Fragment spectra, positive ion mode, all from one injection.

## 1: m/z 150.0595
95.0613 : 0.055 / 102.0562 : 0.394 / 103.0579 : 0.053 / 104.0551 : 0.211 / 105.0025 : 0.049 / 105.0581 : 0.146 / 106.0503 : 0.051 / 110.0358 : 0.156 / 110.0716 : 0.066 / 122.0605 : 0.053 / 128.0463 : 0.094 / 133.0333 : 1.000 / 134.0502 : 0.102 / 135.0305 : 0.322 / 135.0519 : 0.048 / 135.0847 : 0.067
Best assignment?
Neutral losses: NH3 to 133.0333, CH2O2 to 104.0551, CH4S to 102.0562. Fragments with one fitting formula: 102.0562 C4H8NO2+. Observed at 1.3 min.

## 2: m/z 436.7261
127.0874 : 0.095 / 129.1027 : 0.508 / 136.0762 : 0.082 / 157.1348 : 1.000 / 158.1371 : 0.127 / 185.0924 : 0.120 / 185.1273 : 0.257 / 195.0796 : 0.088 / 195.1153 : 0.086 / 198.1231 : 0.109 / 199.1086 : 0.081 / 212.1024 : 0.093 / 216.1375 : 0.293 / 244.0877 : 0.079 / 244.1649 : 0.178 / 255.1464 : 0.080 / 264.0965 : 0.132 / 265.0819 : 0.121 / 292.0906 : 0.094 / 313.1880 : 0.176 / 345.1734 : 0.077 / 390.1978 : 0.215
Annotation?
Fragments with one fitting formula: 157.1348 C8H17N2O+, 136.0762 C8H10NO+, 129.1027 C6H13N2O+, 127.0874 C6H11N2O+. Observed at 1.8 min.

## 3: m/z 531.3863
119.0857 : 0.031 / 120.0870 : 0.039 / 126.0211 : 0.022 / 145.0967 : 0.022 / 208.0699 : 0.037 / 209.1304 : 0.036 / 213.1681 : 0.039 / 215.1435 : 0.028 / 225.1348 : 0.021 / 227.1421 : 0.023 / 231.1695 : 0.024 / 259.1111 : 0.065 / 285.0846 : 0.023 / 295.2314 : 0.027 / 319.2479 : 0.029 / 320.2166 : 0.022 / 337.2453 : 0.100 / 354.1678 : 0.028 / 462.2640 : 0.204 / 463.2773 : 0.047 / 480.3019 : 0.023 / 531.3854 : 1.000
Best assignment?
Fragments with one fitting formula: 145.0967 C6H13N2O2+, 119.0857 C9H11+. Observed at 9.7 min.

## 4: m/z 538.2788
133.0875 : 0.198 / 148.0050 : 0.914 <C2H7NNaO3S+> / 177.1162 : 0.130 <C11H15NO+•> / 221.1381 : 0.089 / 256.2630 : 1.000 <C16H34NO+> / 282.2787 : 0.763 <C18H36NO+> / 283.2734 : 0.348 / 284.2923 : 0.457 / 299.3055 : 0.131 / 311.2950 : 0.303 <C20H39O2+> / 327.1970 : 0.185 <C16H32NaO3S+> / 337.2522 : 0.109 / 338.2516 : 0.085 <C20H36NOS+> / 359.2308 : 0.154 / 377.2421 : 0.081 / 395.2580 : 0.382 / 413.2672 : 0.314 <C24H38NaO4+> / 484.2466 : 0.410 / 485.2482 : 0.256 / 502.2640 : 0.368 / 520.2705 : 0.180 <C26H43NNaO6S+ (loss of H2O)> / 538.2794 : 0.153 <precursor>
What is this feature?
Likely formula C26H45NO7S ([M+Na]+, ion C26H45NNaO7S+). Class: Steroids and steroid derivatives. Estimated probability 0.92. Observed at 10.0 min.
Ranked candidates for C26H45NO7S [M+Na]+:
0.21 CC(CCC(=O)NCCS(=O)(=O)O)C1CCC2C3(O)CCC4CC(O)CCC4(C)C3CC(O)C12C
0.08 CC(CCC(=O)NCCS(=O)(=O)O)C1CCC2C3C(O)CC4CC(O)CCC4(C)C3(O)CCC12C
0.08 CC(CCC(=O)NCCS(=O)(=O)O)C1CCC2C3C(O)CC4CC(O)CCC4(C)C3C(O)CC12C
0.06 CC(CCC(=O)NCCS(=O)(=O)O)C1CCC2C3CC(O)C4CC(O)CCC4(C)C3CC(O)C12C
0.57 not listed

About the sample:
Sample origin: Cutibacterium acnes
Instrument: maXis
Preparation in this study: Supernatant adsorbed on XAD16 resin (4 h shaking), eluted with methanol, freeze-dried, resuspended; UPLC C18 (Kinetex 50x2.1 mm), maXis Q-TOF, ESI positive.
Medium: BHI liquid medium
Material: culture supernatant XAD16 extract
Treatment: monoculture
Method: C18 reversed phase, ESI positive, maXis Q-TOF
Setting: anaerobic culture
Strain: KPA171202
Data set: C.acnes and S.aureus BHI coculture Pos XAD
